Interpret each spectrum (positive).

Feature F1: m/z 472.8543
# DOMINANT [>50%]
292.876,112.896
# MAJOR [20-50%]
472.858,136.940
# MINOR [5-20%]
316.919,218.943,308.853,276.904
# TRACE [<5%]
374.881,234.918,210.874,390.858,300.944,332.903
Likely inorganic or metal-containing ion. Retention time: 24 s.

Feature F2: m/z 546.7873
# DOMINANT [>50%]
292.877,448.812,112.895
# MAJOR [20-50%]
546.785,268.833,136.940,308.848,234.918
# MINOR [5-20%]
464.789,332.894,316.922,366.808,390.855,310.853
Likely inorganic or metal-containing ion. Retention time: 25 s.

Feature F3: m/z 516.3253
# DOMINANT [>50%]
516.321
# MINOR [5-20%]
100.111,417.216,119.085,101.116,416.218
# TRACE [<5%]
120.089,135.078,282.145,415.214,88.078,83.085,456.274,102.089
Fragments with one fitting formula: 119.085 C9H11+, 100.111 C6H14N+, 83.085 C6H11+. Retention time: 51 s.

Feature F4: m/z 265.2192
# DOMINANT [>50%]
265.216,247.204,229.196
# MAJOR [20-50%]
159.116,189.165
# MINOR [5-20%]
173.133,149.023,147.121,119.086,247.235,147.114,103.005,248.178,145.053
Not annotated. Retention time: 63 s.

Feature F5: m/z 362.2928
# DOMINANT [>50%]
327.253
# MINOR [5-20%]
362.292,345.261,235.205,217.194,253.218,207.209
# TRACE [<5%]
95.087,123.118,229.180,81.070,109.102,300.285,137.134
A weak lead: MG 16:1;O, C19H36O5, [M+NH4]+. Retention time: 66 s.
Annotated peaks: 217.194: C16H25+; 235.205: C16H27O+; 327.253: C19H35O4+ (loss of H2O + NH3); 362.292: C19H40NO5+ precursor

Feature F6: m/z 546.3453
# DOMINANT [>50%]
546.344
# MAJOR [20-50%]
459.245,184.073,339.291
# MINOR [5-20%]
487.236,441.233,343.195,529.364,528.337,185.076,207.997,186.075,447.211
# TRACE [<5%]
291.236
Precursor loses H2O to 528.337. Retention time: 79 s.

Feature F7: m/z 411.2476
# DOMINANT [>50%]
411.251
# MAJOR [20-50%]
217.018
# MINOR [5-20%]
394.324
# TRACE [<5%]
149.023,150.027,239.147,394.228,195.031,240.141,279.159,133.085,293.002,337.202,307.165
Tentative composition C21H40KO5+. This ion alone may not settle the call. Retention time: 91 s.

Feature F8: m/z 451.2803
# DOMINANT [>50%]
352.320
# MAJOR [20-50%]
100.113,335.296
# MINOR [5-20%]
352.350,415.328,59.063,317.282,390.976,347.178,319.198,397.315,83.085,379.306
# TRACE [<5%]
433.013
Fragments with one fitting formula: 100.113 C6H14N+, 83.085 C6H11+. Retention time: 124 s.

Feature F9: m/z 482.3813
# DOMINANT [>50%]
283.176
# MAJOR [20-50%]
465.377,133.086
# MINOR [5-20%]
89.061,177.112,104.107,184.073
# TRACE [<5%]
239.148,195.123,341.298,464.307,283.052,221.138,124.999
Fragments with one fitting formula: 104.107 C5H14NO+, 89.061 C4H9O2+. Often a marker: 89.061 (polyethylene glycol unit); isomers are possible. Retention time: 127 s.

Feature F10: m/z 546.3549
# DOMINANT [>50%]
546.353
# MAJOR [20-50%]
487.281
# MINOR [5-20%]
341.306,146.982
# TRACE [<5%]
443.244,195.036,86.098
Likely the lipid LPC 18:0 (C26H54NO7P, [M+Na]+). Retention time: 140 s.
Annotated peaks: 146.982: C2H5NaO4P+; 341.306: C21H41O3+; 487.281: C23H45NaO7P+ (loss of C3H9N); 546.353: C26H54NNaO7P+ precursor

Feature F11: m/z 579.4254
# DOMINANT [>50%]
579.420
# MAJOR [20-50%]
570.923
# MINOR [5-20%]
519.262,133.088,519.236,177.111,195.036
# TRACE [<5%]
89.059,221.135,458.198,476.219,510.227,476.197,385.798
Fragments with one fitting formula: 89.059 C4H9O2+. Often a marker: 89.059 (polyethylene glycol unit); isomers are possible. Retention time: 173 s.

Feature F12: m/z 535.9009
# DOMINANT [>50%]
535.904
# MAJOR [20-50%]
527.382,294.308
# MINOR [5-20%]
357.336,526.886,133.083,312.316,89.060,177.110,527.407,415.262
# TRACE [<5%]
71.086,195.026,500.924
Fragments with one fitting formula: 89.060 C4H9O2+, 71.086 C5H11+. Often a marker: 89.060 (polyethylene glycol unit); isomers are possible. Retention time: 175 s.

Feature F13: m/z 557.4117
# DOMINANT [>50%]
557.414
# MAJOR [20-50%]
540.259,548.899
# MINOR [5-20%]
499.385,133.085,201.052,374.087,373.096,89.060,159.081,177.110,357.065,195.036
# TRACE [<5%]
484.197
Fragments with one fitting formula: 89.060 C4H9O2+. Often a marker: 89.060 (polyethylene glycol unit); isomers are possible. Retention time: 175 s.

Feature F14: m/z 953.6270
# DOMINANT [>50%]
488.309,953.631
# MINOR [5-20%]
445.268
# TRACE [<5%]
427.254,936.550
Tentative composition C46H96N2NaO12P2+. This ion alone may not settle the call. Retention time: 179 s.

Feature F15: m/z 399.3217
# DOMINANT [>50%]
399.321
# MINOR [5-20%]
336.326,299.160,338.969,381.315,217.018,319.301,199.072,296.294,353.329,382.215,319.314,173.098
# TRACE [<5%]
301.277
No annotation. Retention time: 194 s.

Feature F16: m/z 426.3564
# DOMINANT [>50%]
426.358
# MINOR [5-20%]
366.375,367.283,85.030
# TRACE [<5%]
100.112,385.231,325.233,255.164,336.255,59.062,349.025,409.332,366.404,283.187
Tentative composition C25H48NO4+. Likely class: Fatty Acyls. Retention time: 200 s.
Annotated peaks: 100.112: C6H14N+; 367.283: C22H39O4+ (loss of C3H9N); 409.332: C25H45O4+ (loss of NH3); 426.358: C25H48NO4+ precursor

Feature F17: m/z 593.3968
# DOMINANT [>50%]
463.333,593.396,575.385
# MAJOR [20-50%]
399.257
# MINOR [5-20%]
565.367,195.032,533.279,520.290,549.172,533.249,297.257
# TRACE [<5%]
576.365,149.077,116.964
Candidate ion formulas, none certain: C36H53N2O5+, score 0.14. Precursor loses H2O to 575.385, C2H4 to 565.367. Retention time: 201 s.

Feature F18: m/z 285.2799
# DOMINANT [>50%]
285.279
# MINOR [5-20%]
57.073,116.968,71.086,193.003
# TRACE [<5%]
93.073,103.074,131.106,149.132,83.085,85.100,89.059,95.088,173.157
Tentative composition C18H37O2+. Retention time: 223 s.

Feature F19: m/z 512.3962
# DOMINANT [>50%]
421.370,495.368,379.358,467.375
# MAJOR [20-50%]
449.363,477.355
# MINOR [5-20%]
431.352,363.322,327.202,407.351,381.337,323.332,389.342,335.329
C29H54NO6+; most likely C29H50O6 as [M+NH4]+. No structure assigned. Retention time: 236 s.
Annotated peaks: 323.332: C22H43O+; 327.202: C17H29NO5+•; 335.329: C23H43O+; 379.358: C25H47O2+; 381.337: C24H45O3+; 389.342: C26H45O2+; 407.351: C26H47O3+; 421.370: C27H49O3+ (loss of C2H5NO3); 431.352: C28H47O3+ (loss of CH7NO3); 449.363: C28H49O4+ (loss of CH5NO2); 467.375: C28H51O5+ (loss of CH3NO); 477.355: C29H49O5+ (loss of H2O + NH3); 495.368: C29H51O6+ (loss of NH3)

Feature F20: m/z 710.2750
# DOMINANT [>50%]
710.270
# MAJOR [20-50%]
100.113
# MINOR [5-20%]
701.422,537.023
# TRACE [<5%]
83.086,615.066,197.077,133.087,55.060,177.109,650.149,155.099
Fragments with one fitting formula: 100.113 C6H14N+, 83.086 C6H11+. Retention time: 239 s.

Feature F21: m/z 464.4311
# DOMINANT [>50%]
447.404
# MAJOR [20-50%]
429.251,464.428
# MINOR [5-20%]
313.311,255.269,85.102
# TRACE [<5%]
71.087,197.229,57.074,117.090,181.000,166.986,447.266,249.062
Precursor loses NH3 to 447.404. Fragments with one fitting formula: 85.102 C6H13+. Retention time: 278 s.

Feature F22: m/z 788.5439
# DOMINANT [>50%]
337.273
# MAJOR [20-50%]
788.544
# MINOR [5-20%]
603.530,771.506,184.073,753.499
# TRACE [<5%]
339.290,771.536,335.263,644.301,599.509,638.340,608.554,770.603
Likely the lipid PS 36:2 (C42H78NO10P, [M+H]+). Retention time: 285 s.
Annotated peaks: 184.073: C5H15NO4P+; 337.273: C21H37O3+; 788.544: C42H79NO10P+ precursor

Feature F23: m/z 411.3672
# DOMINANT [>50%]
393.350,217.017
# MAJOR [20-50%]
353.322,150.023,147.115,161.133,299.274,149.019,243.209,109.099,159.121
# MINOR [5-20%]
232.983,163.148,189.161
Fragments with one fitting formula: 163.148 C12H19+, 161.133 C12H17+. Retention time: 289 s.

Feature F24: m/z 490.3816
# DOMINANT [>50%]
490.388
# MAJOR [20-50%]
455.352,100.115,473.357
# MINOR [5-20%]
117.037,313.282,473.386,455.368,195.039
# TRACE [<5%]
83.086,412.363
Precursor loses NH3 to 473.357. Fragments with one fitting formula: 83.086 C6H11+. Retention time: 302 s.

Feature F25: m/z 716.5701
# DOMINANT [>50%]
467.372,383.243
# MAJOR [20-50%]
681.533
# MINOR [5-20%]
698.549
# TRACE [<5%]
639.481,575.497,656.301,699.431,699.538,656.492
Candidate ion formulas, none certain: C40H78NO9+, score 0.15. Precursor loses H2O + NH3 to 681.533. Retention time: 303 s.

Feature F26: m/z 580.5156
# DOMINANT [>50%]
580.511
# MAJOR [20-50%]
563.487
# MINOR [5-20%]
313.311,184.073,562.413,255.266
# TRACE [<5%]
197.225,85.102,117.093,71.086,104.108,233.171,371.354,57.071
Fragments with one fitting formula: 104.108 C5H14NO+, 85.102 C6H13+, 71.086 C5H11+. Retention time: 308 s.

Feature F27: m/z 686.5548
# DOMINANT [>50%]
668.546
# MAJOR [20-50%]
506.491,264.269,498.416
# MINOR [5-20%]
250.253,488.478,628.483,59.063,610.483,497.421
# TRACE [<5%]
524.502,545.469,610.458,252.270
A weak lead: HexCer 33:1;O2, C39H75NO8, [M+H]+. Retention time: 354 s.
Annotated peaks: 250.253: C17H32N+; 264.269: C18H34N+; 497.421: C30H57O5+; 498.416: C29H56NO5+; 506.491: C33H64NO2+; 524.502: C33H66NO3+; 668.546: C39H74NO7+ (loss of H2O)

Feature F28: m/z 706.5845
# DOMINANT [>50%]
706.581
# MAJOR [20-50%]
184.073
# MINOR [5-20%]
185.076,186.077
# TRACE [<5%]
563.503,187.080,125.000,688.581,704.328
Candidate ion formulas, none certain: C38H81N3O6P+, score 0.23. Retention time: 358 s.

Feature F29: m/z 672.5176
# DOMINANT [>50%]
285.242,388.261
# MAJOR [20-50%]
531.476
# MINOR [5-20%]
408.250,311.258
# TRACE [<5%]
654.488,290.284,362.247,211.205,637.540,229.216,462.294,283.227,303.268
Candidate ion formulas, none certain: C41H70NO6+, score 0.40. Retention time: 371 s.

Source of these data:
Organism or sample type: Mus musculus
Study design: Male mice of three strains (BKS, BL6, BTBR) with wild-type or db/+ or ob/+ genotypes were fed a control diet or a 54% lard high-fat diet for about 32 weeks. Lipidomics of sciatic nerve was used to find lipid changes linked to diet-induced peripheral neuropathy.
Method: QTOF positive mode
Genotype: wild type
Treatment: high-fat diet (54% kcal lard)
Time: 36 weeks of age
Strain: BKS (C57BLKS/J)
Material: sciatic nerve
Title: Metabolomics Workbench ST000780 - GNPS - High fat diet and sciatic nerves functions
Tags: Metabolomics Workbench, ST000780, MS analysis
